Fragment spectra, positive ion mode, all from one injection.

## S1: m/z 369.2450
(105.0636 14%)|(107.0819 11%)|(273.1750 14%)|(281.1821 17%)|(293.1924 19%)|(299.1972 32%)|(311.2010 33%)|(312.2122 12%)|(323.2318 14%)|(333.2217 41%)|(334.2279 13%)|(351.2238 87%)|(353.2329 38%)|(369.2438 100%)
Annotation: Tentative composition C24H33O3+. A better scan would help confirm this. Some main peaks are unassigned, so the spectrum may be mixed. It comes off at 18.9 min.

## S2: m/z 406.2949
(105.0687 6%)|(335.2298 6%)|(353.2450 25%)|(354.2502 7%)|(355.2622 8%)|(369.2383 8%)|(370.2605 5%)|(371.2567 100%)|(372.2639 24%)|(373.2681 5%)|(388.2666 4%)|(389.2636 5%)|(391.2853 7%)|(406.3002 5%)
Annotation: Tentatively 3,12-Diketocholanic acid, CC(CCC(=O)O)C1CCC2C3CCC4CC(=O)CCC4(C)C3CC(=O)C12C (C24H36O4, [M+NH4]+). Likely class: Steroids and steroid derivatives. A better scan would help confirm this. Estimated probability 0.56. It comes off at 19.0 min.
Peak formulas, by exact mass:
m/z 371.2567 C24H35O3+ loss of H2O + NH3
m/z 372.2639 C24H36O3+•
m/z 406.3002 C24H40NO4+ precursor
Chance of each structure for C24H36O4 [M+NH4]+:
0.56 3,12-Diketocholanic acid, CC(CCC(=O)O)C1CCC2C3CCC4CC(=O)CCC4(C)C3CC(=O)C12C
0.07 3,7-Diketocholanic acid, CC(CCC(=O)O)C1CCC2C3C(=O)CC4CC(=O)CCC4(C)C3CCC12C
0.03 3,6-Diketocholanic acid, CC(CCC(=O)O)C1CCC2C3CC(=O)C4CC(=O)CCC4(C)C3CCC12C
0.03 7,12-Dioxo-5beta-cholan-24-oic acid, CC(CCC(=O)O)C1CCC2C3C(=O)CC4CCCCC4(C)C3CC(=O)C12C
0.31 none of these

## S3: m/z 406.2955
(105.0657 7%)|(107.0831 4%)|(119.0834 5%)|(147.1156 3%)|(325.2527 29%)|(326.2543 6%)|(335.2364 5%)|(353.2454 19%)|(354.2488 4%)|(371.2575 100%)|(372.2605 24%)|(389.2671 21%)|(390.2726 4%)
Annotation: Tentatively 3,12-Diketocholanic acid, CC(CCC(=O)O)C1CCC2C3CCC4CC(=O)CCC4(C)C3CC(=O)C12C (C24H36O4, [M+NH4]+). Likely class: Steroids and steroid derivatives. A better scan would help confirm this. Estimated probability 0.57. It comes off at 19.1 min.
Peak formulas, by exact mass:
m/z 325.2527 C23H33O+ loss of CH7NO3
m/z 335.2364 C24H31O+ loss of H9NO3
m/z 371.2575 C24H35O3+ loss of H2O + NH3
m/z 389.2671 C24H37O4+ loss of NH3
Chance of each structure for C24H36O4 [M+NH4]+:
0.57 3,12-Diketocholanic acid, CC(CCC(=O)O)C1CCC2C3CCC4CC(=O)CCC4(C)C3CC(=O)C12C
0.07 3,7-Diketocholanic acid, CC(CCC(=O)O)C1CCC2C3C(=O)CC4CC(=O)CCC4(C)C3CCC12C
0.03 3,6-Diketocholanic acid, CC(CCC(=O)O)C1CCC2C3CC(=O)C4CC(=O)CCC4(C)C3CCC12C
0.03 7,12-Dioxo-5beta-cholan-24-oic acid, CC(CCC(=O)O)C1CCC2C3C(=O)CC4CCCCC4(C)C3CC(=O)C12C
0.30 none of these

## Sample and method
Listed for the study as a whole: Salinispora, Pseudomonas stutzeri, Pseudomonas plecoglossicida, Bacillus velezensis
Instrument: micrOTOF-Q II
Preparation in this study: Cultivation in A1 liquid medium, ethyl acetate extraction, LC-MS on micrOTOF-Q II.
Run details: extract: ethyl acetate; material: culture extract; medium: A1 liquid medium
Data set: Dataset Creation from GNPS Molcular Networking - LOTE03
Accession: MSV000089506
